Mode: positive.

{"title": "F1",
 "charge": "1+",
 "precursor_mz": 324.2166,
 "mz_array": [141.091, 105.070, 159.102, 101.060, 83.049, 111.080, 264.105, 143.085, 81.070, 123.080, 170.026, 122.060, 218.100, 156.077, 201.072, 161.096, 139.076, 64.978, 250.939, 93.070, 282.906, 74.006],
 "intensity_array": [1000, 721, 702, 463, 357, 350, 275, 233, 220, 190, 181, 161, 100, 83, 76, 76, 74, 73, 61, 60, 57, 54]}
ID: Likely formula C18H26O4 ([M+NH4]+, ion C18H30NO4+). RT 256 s.
Peak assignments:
  81.070 C6H9+
  83.049 C5H7O+
  93.070 C7H9+
  101.060 C5H9O2+
  105.070 C8H9+
  111.080 C7H11O+
  123.080 C8H11O+
  139.076 C8H11O2+
  141.091 C8H13O2+
  143.085 C11H11+
  159.102 C8H15O3+
  161.096 C11H13O+

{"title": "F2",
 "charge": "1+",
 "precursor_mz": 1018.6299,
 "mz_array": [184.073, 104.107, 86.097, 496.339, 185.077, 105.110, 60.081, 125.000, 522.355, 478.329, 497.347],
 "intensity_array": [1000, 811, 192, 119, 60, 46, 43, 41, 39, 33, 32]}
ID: By mass alone: 104.107 C5H14NO+, 86.097 C5H12N+. Commonly read as 104.107 (choline), though other structures fit. No confident formula. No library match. RT 377 s.

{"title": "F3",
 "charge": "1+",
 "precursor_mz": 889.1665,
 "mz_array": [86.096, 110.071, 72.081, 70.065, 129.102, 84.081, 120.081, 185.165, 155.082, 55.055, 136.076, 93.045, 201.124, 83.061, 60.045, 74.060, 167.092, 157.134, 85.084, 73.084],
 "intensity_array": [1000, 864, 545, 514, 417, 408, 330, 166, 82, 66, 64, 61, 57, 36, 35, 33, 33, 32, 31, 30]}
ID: By mass alone: 155.082 C7H11N2O2+, 136.076 C8H10NO+, 129.102 C6H13N2O+, 120.081 C8H10N+, 110.071 C5H8N3+, 93.045 C5H5N2+, 86.096 C5H12N+, 84.081 C5H10N+, 72.081 C4H10N+, 70.065 C4H8N+, 55.055 C4H7+. Commonly read as 120.081 (phenylalanine immonium), 110.071 (histidine immonium), 86.096 (leucine or isoleucine immonium), though other structures fit. No confident formula. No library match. RT 266 s.

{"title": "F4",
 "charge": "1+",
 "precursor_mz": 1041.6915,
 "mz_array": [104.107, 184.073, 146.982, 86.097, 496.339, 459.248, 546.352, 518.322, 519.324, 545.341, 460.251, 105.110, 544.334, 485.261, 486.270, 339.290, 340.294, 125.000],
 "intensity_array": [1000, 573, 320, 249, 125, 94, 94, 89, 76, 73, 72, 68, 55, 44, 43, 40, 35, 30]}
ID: By mass alone: 104.107 C5H14NO+, 86.097 C5H12N+. Commonly read as 104.107 (choline), though other structures fit. No confident formula. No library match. RT 378 s.

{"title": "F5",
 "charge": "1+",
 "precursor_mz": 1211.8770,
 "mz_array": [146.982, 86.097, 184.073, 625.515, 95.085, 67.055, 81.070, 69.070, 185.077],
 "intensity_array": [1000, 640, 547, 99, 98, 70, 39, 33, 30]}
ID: By mass alone: 95.085 C7H11+, 86.097 C5H12N+, 67.055 C5H7+. No confident formula. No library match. RT 442 s.

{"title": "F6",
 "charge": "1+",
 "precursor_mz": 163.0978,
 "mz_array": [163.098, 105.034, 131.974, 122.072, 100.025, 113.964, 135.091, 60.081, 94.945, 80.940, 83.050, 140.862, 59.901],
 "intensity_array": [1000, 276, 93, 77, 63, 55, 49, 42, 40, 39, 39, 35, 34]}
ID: Ion formula probably C8H11N4+. This scan alone may not settle the call. RT 433 s.

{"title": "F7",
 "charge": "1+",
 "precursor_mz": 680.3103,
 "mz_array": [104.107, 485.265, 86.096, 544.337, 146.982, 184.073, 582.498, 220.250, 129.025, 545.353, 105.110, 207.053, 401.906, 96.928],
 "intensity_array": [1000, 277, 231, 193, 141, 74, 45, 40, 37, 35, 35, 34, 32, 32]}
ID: By mass alone: 104.107 C5H14NO+, 86.096 C5H12N+. Commonly read as 104.107 (choline), though other structures fit. No confident formula. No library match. RT 389 s.

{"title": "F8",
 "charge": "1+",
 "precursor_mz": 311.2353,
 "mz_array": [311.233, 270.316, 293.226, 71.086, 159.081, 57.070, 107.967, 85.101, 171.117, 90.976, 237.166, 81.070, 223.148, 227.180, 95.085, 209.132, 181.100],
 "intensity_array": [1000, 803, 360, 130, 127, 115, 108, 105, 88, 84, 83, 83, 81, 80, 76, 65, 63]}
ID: Neutral losses: H2O to 293.226. By mass alone: 171.117 C13H15+, 95.085 C7H11+, 85.101 C6H13+, 81.070 C6H9+, 71.086 C5H11+, 57.070 C4H9+. No confident formula. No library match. RT 441 s.

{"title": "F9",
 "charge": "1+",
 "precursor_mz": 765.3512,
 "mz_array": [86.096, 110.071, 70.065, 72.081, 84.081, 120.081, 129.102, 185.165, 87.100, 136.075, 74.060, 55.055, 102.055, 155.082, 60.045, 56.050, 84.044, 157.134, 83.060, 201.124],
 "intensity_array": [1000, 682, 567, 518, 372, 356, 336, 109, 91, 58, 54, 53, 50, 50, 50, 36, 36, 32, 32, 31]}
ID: By mass alone: 155.082 C7H11N2O2+, 129.102 C6H13N2O+, 120.081 C8H10N+, 110.071 C5H8N3+, 102.055 C4H8NO2+, 86.096 C5H12N+, 84.081 C5H10N+, 74.060 C3H8NO+, 72.081 C4H10N+, 70.065 C4H8N+, 55.055 C4H7+. Commonly read as 120.081 (phenylalanine immonium), 110.071 (histidine immonium), 86.096 (leucine or isoleucine immonium), though other structures fit. No confident formula. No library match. RT 267 s.

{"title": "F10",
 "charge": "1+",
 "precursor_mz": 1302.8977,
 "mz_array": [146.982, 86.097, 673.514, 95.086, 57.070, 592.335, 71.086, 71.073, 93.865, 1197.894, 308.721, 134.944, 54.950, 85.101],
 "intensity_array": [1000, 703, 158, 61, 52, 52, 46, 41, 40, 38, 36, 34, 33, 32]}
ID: By mass alone: 95.086 C7H11+, 86.097 C5H12N+, 57.070 C4H9+. Commonly read as 86.097 (leucine or isoleucine immonium), though other structures fit. No confident formula. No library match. RT 455 s.

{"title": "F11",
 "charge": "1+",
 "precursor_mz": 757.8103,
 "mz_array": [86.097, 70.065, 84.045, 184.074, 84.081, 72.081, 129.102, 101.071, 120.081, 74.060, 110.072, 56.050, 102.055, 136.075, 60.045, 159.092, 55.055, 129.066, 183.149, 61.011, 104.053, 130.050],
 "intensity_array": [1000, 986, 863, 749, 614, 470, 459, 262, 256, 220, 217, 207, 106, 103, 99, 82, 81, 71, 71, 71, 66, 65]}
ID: By mass alone: 159.092 C10H11N2+, 130.050 C5H8NO3+, 129.102 C6H13N2O+, 129.066 C5H9N2O2+, 120.081 C8H10N+, 102.055 C4H8NO2+, 101.071 C4H9N2O+, 86.097 C5H12N+, 84.081 C5H10N+, 84.045 C4H6NO+, 74.060 C3H8NO+, 72.081 C4H10N+, 70.065 C4H8N+, 60.045 C2H6NO+, 56.050 C3H6N+, 55.055 C4H7+. Commonly read as 120.081 (phenylalanine immonium), 84.081 (lysine or pipecolate immonium), 84.045 (glutamate or glutamine fragment), though other structures fit. No confident formula. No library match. RT 314 s.

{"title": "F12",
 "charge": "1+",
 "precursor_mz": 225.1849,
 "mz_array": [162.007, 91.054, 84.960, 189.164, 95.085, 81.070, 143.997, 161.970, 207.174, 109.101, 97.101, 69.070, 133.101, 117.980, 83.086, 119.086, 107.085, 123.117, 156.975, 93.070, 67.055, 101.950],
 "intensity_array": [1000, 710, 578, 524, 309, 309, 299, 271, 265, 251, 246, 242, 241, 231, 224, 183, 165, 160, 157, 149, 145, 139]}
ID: Ion formula probably C14H25O2+. This spectrum alone may not be enough to confirm it. RT 303 s.
Peak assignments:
  67.055 C5H7+
  69.070 C5H9+
  81.070 C6H9+
  83.086 C6H11+
  91.054 C7H7+
  93.070 C7H9+
  95.085 C7H11+
  97.101 C7H13+
  107.085 C8H11+
  109.101 C8H13+
  119.086 C9H11+
  123.117 C9H15+
  189.164 C14H21+ (2 H2O lost)
  207.174 C14H23O+ (H2O lost)

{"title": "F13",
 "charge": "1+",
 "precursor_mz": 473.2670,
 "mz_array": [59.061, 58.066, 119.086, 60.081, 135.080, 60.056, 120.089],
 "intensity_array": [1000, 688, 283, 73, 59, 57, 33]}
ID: By mass alone: 135.080 C9H11O+, 119.086 C9H11+, 60.081 C3H10N+, 59.061 C2H7N2+, 58.066 C3H8N+. No confident formula. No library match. RT 334 s.

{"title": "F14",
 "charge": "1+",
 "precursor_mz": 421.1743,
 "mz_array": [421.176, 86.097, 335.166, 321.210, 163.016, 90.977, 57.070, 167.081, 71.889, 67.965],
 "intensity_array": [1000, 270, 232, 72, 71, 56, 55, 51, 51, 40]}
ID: By mass alone: 86.097 C5H12N+, 57.070 C4H9+. Commonly read as 86.097 (leucine or isoleucine immonium), though other structures fit. No confident formula. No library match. RT 383 s.

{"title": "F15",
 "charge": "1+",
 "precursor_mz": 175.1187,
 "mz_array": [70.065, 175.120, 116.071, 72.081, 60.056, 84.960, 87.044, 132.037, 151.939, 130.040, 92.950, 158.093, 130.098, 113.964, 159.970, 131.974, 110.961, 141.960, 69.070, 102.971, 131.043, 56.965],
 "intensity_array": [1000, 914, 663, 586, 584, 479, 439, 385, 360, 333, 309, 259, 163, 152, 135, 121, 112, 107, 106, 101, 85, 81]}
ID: Tentatively Arginine, NC(N)=NCCCC(N)C(=O)O (C6H14N4O2, [M+H]+). RT 346 s.
Peak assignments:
  70.065 C4H8N+
  72.081 C4H10N+
  87.044 C4H7O2+ (C2H8N4 lost)
  116.071 C5H10NO2+ (CH5N3 lost)
  130.098 C5H12N3O+ (CH3NO lost)
  158.093 C6H12N3O2+ (NH3 lost)
  175.120 C6H15N4O2+ (precursor)
Structure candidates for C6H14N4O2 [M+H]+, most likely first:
  Arginine, NC(N)=NCCCC(N)C(=O)O (58%)
  not listed (42%)

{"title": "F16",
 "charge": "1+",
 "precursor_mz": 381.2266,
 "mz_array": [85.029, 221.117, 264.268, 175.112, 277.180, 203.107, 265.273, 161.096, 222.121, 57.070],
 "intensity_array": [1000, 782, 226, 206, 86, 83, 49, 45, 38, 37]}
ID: Candidate ion formulas, none certain: C21H33O6+ (63% of fragment height). The first would be C21H32O6 as [M+H]+. Assuming C21H33O6+: peaks explained: 277.180 C17H25O3+, 221.117 C13H17O3+, 203.107 C13H15O2+, 175.112 C12H15O+, 161.096 C11H13O+, 85.029 C4H5O2+. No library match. RT 356 s.

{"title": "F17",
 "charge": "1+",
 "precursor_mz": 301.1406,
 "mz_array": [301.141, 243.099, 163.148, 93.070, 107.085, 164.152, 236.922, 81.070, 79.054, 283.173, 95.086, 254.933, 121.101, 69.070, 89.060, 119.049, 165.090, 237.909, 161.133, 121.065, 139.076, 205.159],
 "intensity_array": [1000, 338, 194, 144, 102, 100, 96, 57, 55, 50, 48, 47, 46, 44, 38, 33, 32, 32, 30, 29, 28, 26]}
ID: Ion formula probably C16H22NaO4+. RT 295 s.
Peak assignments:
  69.070 C5H9+
  79.054 C6H7+
  81.070 C6H9+
  93.070 C7H9+
  95.086 C7H11+
  107.085 C8H11+
  119.049 C8H7O+
  121.065 C8H9O+
  121.101 C9H13+
  139.076 C8H11O2+
  161.133 C12H17+
  163.148 C12H19+
  205.159 C14H21O+ (C2HNaO3 lost)
  243.099 C13H16NaO3+ (C3H6O lost)
  301.141 C16H22NaO4+ (precursor)

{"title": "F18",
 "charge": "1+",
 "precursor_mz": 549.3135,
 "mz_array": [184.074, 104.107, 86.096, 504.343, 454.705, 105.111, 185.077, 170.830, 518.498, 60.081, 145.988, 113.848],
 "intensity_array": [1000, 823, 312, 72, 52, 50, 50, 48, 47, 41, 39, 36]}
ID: By mass alone: 104.107 C5H14NO+, 86.096 C5H12N+. Commonly read as 104.107 (choline), though other structures fit. No confident formula. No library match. RT 388 s.

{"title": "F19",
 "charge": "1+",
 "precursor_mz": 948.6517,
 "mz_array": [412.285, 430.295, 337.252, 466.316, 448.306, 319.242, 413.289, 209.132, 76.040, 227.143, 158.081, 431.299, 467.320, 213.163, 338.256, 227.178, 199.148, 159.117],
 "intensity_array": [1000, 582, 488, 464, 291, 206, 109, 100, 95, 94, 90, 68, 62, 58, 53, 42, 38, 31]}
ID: Likely glycocholic acid, CC(CCC(=O)NCC(=O)O)C1CCC2C3C(O)CC4CC(O)CCC4(C)C3CC(O)C12C (C26H43NO6, [2M+NH4]+). Another ion of the same compound would help confirm this. RT 270 s.
Peak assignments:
  76.040 C2H6NO2+
  158.081 C7H12NO3+ (*C(C)CCC(=O)NCC(=O)O)
  209.132 C16H17+
  213.163 C16H21+
  227.143 C16H19O+
  227.178 C17H23+
  319.242 C24H31+
  337.252 C24H33O+
  412.285 C26H38NO3+
  430.295 C26H40NO4+
  448.306 C26H42NO5+
  466.316 C26H44NO6+

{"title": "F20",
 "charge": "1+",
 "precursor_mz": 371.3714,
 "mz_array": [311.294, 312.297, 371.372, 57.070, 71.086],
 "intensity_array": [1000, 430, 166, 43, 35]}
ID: [M]+ of C23H48NO2; a weak lead is Choline stearate, CCCCCCCCCCCCCCCCCC(=O)OCC[N+](C)(C)C or something close to it. The selected precursor is its M+1 isotope peak. RT 466 s.

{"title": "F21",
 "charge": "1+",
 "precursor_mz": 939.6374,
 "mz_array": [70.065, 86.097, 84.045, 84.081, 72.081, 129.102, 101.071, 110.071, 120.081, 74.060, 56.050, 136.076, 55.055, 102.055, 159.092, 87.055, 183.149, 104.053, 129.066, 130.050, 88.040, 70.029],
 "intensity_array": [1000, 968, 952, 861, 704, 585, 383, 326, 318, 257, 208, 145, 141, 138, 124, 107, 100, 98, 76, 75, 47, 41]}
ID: By mass alone: 159.092 C10H11N2+, 136.076 C8H10NO+, 130.050 C5H8NO3+, 129.102 C6H13N2O+, 129.066 C5H9N2O2+, 120.081 C8H10N+, 110.071 C5H8N3+, 102.055 C4H8NO2+, 101.071 C4H9N2O+, 87.055 C3H7N2O+, 86.097 C5H12N+, 84.081 C5H10N+, 84.045 C4H6NO+, 74.060 C3H8NO+, 72.081 C4H10N+, 70.065 C4H8N+, 56.050 C3H6N+, 55.055 C4H7+. Commonly read as 120.081 (phenylalanine immonium), 110.071 (histidine immonium), 86.097 (leucine or isoleucine immonium), though other structures fit. No confident formula. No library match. RT 342 s.

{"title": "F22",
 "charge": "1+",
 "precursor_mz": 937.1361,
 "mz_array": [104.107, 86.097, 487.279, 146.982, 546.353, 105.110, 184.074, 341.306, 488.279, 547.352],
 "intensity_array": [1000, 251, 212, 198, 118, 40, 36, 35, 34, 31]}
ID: By mass alone: 104.107 C5H14NO+, 86.097 C5H12N+. Commonly read as 104.107 (choline), though other structures fit. No confident formula. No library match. RT 416 s.

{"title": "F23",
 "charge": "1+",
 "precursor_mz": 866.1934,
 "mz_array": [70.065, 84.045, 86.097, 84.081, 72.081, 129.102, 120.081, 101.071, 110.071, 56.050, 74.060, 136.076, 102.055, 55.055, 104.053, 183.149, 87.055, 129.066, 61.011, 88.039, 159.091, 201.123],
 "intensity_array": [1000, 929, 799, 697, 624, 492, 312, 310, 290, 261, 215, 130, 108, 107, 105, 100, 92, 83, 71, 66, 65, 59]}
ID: By mass alone: 159.091 C10H11N2+, 136.076 C8H10NO+, 129.102 C6H13N2O+, 129.066 C5H9N2O2+, 120.081 C8H10N+, 110.071 C5H8N3+, 102.055 C4H8NO2+, 101.071 C4H9N2O+, 88.039 C3H6NO2+, 87.055 C3H7N2O+, 86.097 C5H12N+, 84.081 C5H10N+, 84.045 C4H6NO+, 74.060 C3H8NO+, 72.081 C4H10N+, 70.065 C4H8N+, 56.050 C3H6N+, 55.055 C4H7+. Commonly read as 120.081 (phenylalanine immonium), 110.071 (histidine immonium), 86.097 (leucine or isoleucine immonium), though other structures fit. No confident formula. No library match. RT 316 s.

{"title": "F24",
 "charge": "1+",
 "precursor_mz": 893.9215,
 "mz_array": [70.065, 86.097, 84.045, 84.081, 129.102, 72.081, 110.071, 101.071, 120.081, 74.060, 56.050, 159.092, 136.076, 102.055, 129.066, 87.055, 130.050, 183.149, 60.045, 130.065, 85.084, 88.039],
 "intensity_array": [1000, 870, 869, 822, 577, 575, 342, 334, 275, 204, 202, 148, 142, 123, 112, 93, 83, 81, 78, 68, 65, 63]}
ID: By mass alone: 159.092 C10H11N2+, 136.076 C8H10NO+, 130.065 C9H8N+, 130.050 C5H8NO3+, 129.102 C6H13N2O+, 129.066 C5H9N2O2+, 120.081 C8H10N+, 110.071 C5H8N3+, 102.055 C4H8NO2+, 101.071 C4H9N2O+, 88.039 C3H6NO2+, 87.055 C3H7N2O+, 86.097 C5H12N+, 84.081 C5H10N+, 84.045 C4H6NO+, 74.060 C3H8NO+, 72.081 C4H10N+, 70.065 C4H8N+, 60.045 C2H6NO+, 56.050 C3H6N+. Commonly read as 120.081 (phenylalanine immonium), 110.071 (histidine immonium), 86.097 (leucine or isoleucine immonium), though other structures fit. No confident formula. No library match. RT 313 s.
